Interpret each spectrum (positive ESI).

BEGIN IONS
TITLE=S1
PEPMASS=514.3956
45.038 4
73.066 15 C4H9O+
85.103 8 C6H13+
89.059 33 C4H9O2+
119.087 3
133.086 14 C6H13O3+
171.175 12 C11H23O+
174.064 8
177.111 20 C8H17O4+
183.111 4
215.202 7 C13H27O2+
497.369 100 C25H53O9+ (loss of NH3)
497.386 33
514.402 24
END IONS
[M+NH4]+ of C25H52O9; a weak lead is CCCCCCCCCOCCOCCOCCOCCOCCOCCOCCOCCO or something close to it. Eluted at 6.7 min.
Structure candidates for C25H52O9 [M+NH4]+, most likely first: CCCCCCCCCOCCOCCOCCOCCOCCOCCOCCOCCO: 0.46 | something else: 0.54

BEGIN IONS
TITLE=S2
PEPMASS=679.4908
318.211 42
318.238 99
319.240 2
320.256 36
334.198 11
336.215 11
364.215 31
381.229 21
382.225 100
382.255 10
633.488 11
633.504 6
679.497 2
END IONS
Precursor loses CH2O2 to 633.488. Ranked ion formulas (unconfirmed): C38H67N2O8+ (score 0.15, explains 96%). Eluted at 6.8 min.

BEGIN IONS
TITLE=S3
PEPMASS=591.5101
81.071 2
95.085 4 C7H11+
109.102 4
137.132 2
161.131 2
195.176 5 C13H23O+
209.157 4
261.225 5
277.216 5 C18H29O2+
278.257 2
279.231 48
280.263 2
294.241 13 C18H32NO2+
295.242 2
296.258 100 C18H34NO2+
END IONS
Ion formula probably C36H67N2O4+. Another ion of the same compound would help confirm this. Eluted at 6.8 min.

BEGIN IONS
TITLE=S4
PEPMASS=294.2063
67.055 21 C5H7+
79.054 16 C6H7+
81.070 27 C6H9+
91.053 16 C7H7+
93.070 16 C7H9+
95.085 21 C7H11+
105.070 16 C8H9+
107.085 12 C8H11+
109.101 10 C8H13+
119.084 9
121.099 11
125.097 10 C8H13O+
133.101 12 C10H13+
135.115 9 C10H15+
147.111 11
149.132 9 C11H17+
159.115 11 C12H15+
161.094 100 C11H13O+
203.106 13
221.116 16 C13H17O3+ (loss of C4H11N)
277.178 13 C17H25O3+ (loss of NH3)
277.213 13
END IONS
Ion formula probably C17H28NO3+. A better scan would help confirm this. Eluted at 6.8 min.

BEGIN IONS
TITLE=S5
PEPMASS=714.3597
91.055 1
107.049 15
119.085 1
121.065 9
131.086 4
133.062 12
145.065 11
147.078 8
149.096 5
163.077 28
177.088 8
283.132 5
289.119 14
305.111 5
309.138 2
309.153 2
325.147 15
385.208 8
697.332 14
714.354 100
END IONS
Precursor loses NH3 to 697.332. Fragments with one fitting formula: 131.086 C10H11+, 91.055 C7H7+. Eluted at 6.7 min.

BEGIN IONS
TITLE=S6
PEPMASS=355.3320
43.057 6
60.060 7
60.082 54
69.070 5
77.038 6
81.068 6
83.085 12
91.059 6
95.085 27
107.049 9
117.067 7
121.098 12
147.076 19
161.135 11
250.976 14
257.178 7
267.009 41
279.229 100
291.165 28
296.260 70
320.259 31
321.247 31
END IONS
Ion formula probably C21H43N2O2+. A better scan would help confirm this. Some main peaks are unassigned, so the spectrum may be mixed. Eluted at 6.7 min.

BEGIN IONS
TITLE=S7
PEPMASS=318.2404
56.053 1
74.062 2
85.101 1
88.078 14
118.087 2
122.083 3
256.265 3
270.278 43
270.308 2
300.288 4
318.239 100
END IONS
Composition C18H33NNaO2+; not identified further. Another ion of the same compound would help confirm this. Eluted at 6.7 min.

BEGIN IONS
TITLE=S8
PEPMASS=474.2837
91.057 6
95.087 8 C7H11+
107.085 16 C8H11+
119.085 30 C9H11+
121.104 6
129.057 6
133.101 26 C10H13+
135.081 31 C9H11O+
147.074 11
159.114 21
161.133 100 C12H17+
163.138 9
170.021 7
177.131 16
233.081 15 C13H13O4+
318.219 7
364.220 6
421.330 19
457.234 9
457.260 52 C27H37O6+ (loss of NH3)
457.291 8
474.284 10 C27H40NO6+ precursor
END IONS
Ion formula probably C27H40NO6+. Another ion of the same compound would help confirm this. Eluted at 6.9 min.

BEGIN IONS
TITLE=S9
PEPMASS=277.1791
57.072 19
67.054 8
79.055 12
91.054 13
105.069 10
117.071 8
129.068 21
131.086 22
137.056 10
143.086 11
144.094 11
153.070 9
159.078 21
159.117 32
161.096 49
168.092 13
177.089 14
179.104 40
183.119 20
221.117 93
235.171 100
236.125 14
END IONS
Precursor loses C4H8 to 221.117. Ranked ion formulas (unconfirmed): C17H25O3+ (score 0.64, explains 65%). If C17H25O3+: fragment formulas: 235.171 C15H23O2+, 221.117 C13H17O3+, 177.089 C11H13O2+, 161.096 C11H13O+, 159.117 C12H15+, 143.086 C11H11+, 131.086 C10H11+, 117.071 C9H9+, 105.069 C8H9+, 91.054 C7H7+, 79.055 C6H7+, 67.054 C5H7+, 57.072 C4H9+. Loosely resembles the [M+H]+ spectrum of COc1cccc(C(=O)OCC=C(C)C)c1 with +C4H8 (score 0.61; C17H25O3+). Eluted at 6.8 min.

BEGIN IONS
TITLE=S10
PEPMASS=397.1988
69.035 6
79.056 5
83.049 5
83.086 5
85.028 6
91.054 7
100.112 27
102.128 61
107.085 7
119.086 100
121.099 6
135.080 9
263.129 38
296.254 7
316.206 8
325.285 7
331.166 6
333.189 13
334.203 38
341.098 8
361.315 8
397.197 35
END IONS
Ion formula probably C24H29O5+. A better scan would help confirm this. Eluted at 6.9 min.

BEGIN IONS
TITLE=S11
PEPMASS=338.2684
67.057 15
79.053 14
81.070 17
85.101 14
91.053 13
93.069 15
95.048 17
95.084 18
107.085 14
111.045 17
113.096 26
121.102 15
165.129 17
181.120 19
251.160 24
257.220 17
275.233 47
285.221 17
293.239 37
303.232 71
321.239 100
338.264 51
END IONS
Precursor loses H2O + NH3 to 303.232. Fragments with one fitting formula: 165.129 C11H17O+, 121.102 C9H13+, 85.101 C6H13+, 81.070 C6H9+. Eluted at 6.7 min.

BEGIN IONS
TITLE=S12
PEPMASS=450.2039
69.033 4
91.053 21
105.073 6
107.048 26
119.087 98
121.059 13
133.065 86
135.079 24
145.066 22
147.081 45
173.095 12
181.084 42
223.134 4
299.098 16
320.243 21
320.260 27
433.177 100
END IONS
Precursor loses NH3 to 433.177. Ranked ion formulas (unconfirmed): C22H32N3O5S+ (score 0.38, explains 94%). Eluted at 6.8 min.

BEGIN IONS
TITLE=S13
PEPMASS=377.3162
80.051 100 C5H6N+
93.071 6 C7H9+
123.122 10
245.223 4 C13H29N2O2+
245.246 2
263.233 13
280.261 15 C18H34NO+ (loss of C5H7NO)
318.248 2
END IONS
Composition C23H41N2O2+; not identified further. A better scan would help confirm this. Eluted at 6.8 min.

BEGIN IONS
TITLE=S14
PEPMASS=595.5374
95.086 3
163.147 3
165.166 2
179.179 2
189.160 2
245.226 12 C18H29+
263.237 21 C18H31O+
280.263 100 C18H34NO+
281.238 2
296.255 2
297.259 9 C22H33+
298.265 6
END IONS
Ion formula probably C36H71N2O4+. Eluted at 6.8 min.

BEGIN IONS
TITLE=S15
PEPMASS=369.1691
67.055 4
68.998 9 C3HO2+
74.098 14
91.057 3
94.043 4
95.085 5 C7H11+
107.050 5 C7H7O+
107.088 3
121.100 3
135.043 13 C8H7O2+
137.061 7 C8H9O2+
147.043 5 C9H7O2+
149.059 24 C9H9O2+
151.114 3
161.135 4
167.071 48 C9H11O3+
173.100 12
181.055 8
191.105 100 C12H15O2+
215.107 19 C14H15O2+
313.105 10 C18H17O5+ (loss of C4H8)
369.167 26 C22H25O5+ precursor
END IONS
Ion formula probably C22H25O5+. Eluted at 6.8 min.

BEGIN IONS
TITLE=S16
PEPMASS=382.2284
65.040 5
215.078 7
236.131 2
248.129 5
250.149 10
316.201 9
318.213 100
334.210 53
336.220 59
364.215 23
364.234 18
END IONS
Precursor loses H2O to 364.215, CH2O2 to 336.220, CH2O2 + H2O to 318.213. Fragments with one fitting formula: 65.040 C5H5+. Eluted at 6.7 min.

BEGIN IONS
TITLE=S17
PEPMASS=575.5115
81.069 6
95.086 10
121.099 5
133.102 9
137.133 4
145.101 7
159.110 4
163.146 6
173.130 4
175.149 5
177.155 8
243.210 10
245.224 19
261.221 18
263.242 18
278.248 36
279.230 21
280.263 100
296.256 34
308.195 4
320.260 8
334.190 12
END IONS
Fragments with one fitting formula: 95.086 C7H11+. Ranked ion formulas (unconfirmed): C36H67N2O3+ (score 0.19, explains 77%). Eluted at 6.8 min.

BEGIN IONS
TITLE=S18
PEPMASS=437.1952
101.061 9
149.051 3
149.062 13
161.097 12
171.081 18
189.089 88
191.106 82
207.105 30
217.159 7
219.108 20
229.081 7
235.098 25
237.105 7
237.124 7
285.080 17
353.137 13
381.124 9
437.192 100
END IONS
Ranked ion formulas (unconfirmed): C18H33N2O8S+ (score 0.09, explains 90%). Eluted at 6.8 min.

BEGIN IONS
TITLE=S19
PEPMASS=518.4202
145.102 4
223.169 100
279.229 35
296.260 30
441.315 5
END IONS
Ranked ion formulas (unconfirmed): C32H56NO4+ (score 0.78, explains 88%); C29H60NO4S+ (score 0.10, explains 88%). If C32H56NO4+: fragments: 296.260 C18H34NO2+, 279.229 C18H31O2+, 223.169 C14H23O2+. Eluted at 6.8 min.

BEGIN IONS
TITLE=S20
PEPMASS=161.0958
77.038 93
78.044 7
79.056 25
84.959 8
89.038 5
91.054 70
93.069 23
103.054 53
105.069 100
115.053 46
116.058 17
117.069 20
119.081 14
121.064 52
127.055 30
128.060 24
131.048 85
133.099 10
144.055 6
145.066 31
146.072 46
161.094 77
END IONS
Precursor loses C2H6O to 115.053. Ranked ion formulas (unconfirmed): C11H13O+ (score 0.93, explains 79%). If C11H13O+: fragments: 145.066 C10H9O+, 131.048 C9H7O+, 127.055 C10H7+, 121.064 C8H9O+, 117.069 C9H9+, 115.053 C9H7+, 105.069 C8H9+, 103.054 C8H7+, 93.069 C7H9+, 91.054 C7H7+, 89.038 C7H5+, 79.056 C6H7+, 77.038 C6H5+. Eluted at 6.8 min.

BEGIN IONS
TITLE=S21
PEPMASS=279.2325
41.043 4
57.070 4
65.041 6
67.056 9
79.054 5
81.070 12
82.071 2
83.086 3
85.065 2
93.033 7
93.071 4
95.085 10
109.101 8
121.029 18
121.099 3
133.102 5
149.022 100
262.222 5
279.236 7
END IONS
Composition C18H31O2+; not identified further. Some main peaks are unassigned, so the spectrum may be mixed. Eluted at 6.7 min.

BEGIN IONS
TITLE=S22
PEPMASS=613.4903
107.048 4
163.074 2
224.131 3
225.092 3
316.226 48
317.233 8
318.240 100
318.297 25 C18H40NO3+
319.241 4
320.242 3
END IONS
Ion formula probably C36H66N2NaO4+. Eluted at 6.7 min.

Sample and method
Source given for the study: unidentified soil organisms
Instrument: TripleTOF 5600
Material: soil
Method: positive mode, TripleTOF 5600
Project: Nitrogen deposition soil samples
